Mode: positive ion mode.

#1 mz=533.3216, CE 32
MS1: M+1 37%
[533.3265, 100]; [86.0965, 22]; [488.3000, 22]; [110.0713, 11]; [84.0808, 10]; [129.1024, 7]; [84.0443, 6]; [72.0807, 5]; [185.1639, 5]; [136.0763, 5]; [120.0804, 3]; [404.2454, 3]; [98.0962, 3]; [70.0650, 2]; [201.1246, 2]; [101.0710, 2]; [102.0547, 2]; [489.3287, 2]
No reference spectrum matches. No formula scored well. Neutral losses: CH3NO to 488.3000. Low-mass fragments fit 136.0763 C8H10NO+, 129.1024 C6H13N2O+, 120.0804 C8H10N+, 110.0713 C5H8N3+, 102.0547 C4H8NO2+, 101.0710 C4H9N2O+, 98.0962 C6H12N+, 86.0965 C5H12N+, 84.0808 C5H10N+, 84.0443 C4H6NO+, 72.0807 C4H10N+, 70.0650 C4H8N+. RT 466 s.

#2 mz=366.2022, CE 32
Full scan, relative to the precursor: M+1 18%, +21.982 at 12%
[86.0965, 100] (C5H12N+); [253.1182, 61] (C12H17N2O4+); [166.0863, 48] (C9H12NO2+); [201.1236, 48] (C9H17N2O3+); [173.1284, 35] (C8H17N2O2+); [120.0810, 24] (C8H10N+); [207.1122, 9] (C11H15N2O2+); [110.0712, 7] (C5H8N3+); [366.1990, 7] (precursor); [60.0446, 5] (C2H6NO+); [235.1095, 5]; [69.0702, 5] (C5H9+); [156.0774, 3]; [348.1937, 2]; [138.0551, 2]; [302.8066, 2]
Tentatively Leu-Ser-Phe, CC(C)CC(N)C(=O)NC(CO)C(=O)NC(Cc1ccccc1)C(=O)O or a related isomer (C18H27N3O5, [M+H]+). Confidence 0.53. RT 468 s.
Possible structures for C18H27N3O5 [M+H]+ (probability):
0.32 Leu-Ser-Phe, CC(C)CC(N)C(=O)NC(CO)C(=O)NC(Cc1ccccc1)C(=O)O
0.10 Ile-Ser-Phe, CCC(C)C(N)C(=O)NC(CO)C(=O)NC(Cc1ccccc1)C(=O)O
0.58 other

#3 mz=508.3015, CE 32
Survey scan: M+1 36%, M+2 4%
[490.2911, 100] (C26H40N3O6+ loss of H2O); [444.2862, 33] (C25H38N3O4+ loss of CH2O2 + H2O); [110.0714, 25] (C5H8N3+); [156.0770, 20] (C6H10N3O2+); [463.3240, 13]; [426.2770, 11] (C25H36N3O3+ loss of CH6O4); [427.2607, 7] (C25H35N2O4+ loss of CH7NO3); [462.3201, 5]; [472.2816, 5] (C26H38N3O5+ loss of 2 H2O); [84.0811, 4] (C5H10N+); [86.0966, 4] (C5H12N+); [446.3022, 4]; [234.1581, 4]; [237.1617, 3]; [429.2743, 3]; [192.1380, 3]; [84.0444, 2]; [201.1254, 2]
Ion C26H42N3O7+, likely [M+H]+ of C26H41N3O7; structure open. Confidence 0.78. RT 467 s.

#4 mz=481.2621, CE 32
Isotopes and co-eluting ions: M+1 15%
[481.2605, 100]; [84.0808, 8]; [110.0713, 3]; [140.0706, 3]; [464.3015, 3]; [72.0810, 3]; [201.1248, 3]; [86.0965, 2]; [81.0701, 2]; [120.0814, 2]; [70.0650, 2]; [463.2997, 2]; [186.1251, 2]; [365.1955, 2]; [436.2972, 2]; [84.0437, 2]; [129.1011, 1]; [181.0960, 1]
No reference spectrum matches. Candidate ion formulas, none certain: C18H37N6O9+ 0.43. Low-mass fragments fit 140.0706 C7H10NO2+, 120.0814 C8H10N+, 110.0713 C5H8N3+, 86.0965 C5H12N+, 84.0808 C5H10N+, 81.0701 C6H9+, 72.0810 C4H10N+, 70.0650 C4H8N+. RT 468 s.

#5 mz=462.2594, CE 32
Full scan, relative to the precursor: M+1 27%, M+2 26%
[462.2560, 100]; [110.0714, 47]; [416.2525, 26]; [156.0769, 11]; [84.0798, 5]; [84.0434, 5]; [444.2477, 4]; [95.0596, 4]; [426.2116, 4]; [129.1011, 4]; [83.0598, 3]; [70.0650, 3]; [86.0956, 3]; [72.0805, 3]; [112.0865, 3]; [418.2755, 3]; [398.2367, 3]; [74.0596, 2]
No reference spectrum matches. No formula scored well. Low-mass fragments fit 156.0769 C6H10N3O2+, 112.0865 C5H10N3+, 110.0714 C5H8N3+, 74.0596 C3H8NO+, 72.0805 C4H10N+, 70.0650 C4H8N+. RT 467 s.

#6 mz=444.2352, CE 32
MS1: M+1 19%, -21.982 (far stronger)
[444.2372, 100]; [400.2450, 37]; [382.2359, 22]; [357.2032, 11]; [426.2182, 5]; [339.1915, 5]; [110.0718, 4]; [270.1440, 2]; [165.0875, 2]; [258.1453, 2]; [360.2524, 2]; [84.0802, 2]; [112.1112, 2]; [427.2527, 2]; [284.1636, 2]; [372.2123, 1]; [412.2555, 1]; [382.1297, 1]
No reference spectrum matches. No formula scored well. Neutral losses: CO2 to 400.2450. Low-mass fragments fit 110.0718 C5H8N3+. RT 467 s.

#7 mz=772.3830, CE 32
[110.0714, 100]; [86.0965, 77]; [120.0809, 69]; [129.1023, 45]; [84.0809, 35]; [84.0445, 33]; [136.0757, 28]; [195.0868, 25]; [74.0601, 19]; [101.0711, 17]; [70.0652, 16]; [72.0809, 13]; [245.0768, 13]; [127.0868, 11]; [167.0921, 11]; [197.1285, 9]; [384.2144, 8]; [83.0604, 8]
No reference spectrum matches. No formula scored well. Low-mass fragments fit 136.0757 C8H10NO+, 129.1023 C6H13N2O+, 127.0868 C6H11N2O+, 120.0809 C8H10N+, 110.0714 C5H8N3+, 101.0711 C4H9N2O+, 86.0965 C5H12N+, 84.0809 C5H10N+, 84.0445 C4H6NO+, 83.0604 C4H7N2+, 74.0601 C3H8NO+, 72.0809 C4H10N+, 70.0652 C4H8N+. The spectrum may be mixed. RT 468 s.

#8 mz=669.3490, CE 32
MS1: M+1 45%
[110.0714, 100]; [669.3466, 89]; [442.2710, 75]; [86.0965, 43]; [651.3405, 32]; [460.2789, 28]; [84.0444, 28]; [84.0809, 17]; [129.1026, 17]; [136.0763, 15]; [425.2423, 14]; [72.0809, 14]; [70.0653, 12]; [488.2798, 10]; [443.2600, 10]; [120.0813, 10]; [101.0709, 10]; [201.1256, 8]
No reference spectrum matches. Candidate ion formulas, none certain: C35H49N4O9+ 0.39. Neutral losses: H2O to 651.3405. Low-mass fragments fit 136.0763 C8H10NO+, 129.1026 C6H13N2O+, 120.0813 C8H10N+, 110.0714 C5H8N3+, 101.0709 C4H9N2O+, 86.0965 C5H12N+, 84.0809 C5H10N+, 84.0444 C4H6NO+, 72.0809 C4H10N+, 70.0653 C4H8N+. RT 468 s.

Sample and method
Species: Homo sapiens
Mass spectrometer: Thermo Q Exactive HF-X Orbitrap
Clinical group: low semen quality
Birth outcome: Not-live birth
Material: seminal plasma
Run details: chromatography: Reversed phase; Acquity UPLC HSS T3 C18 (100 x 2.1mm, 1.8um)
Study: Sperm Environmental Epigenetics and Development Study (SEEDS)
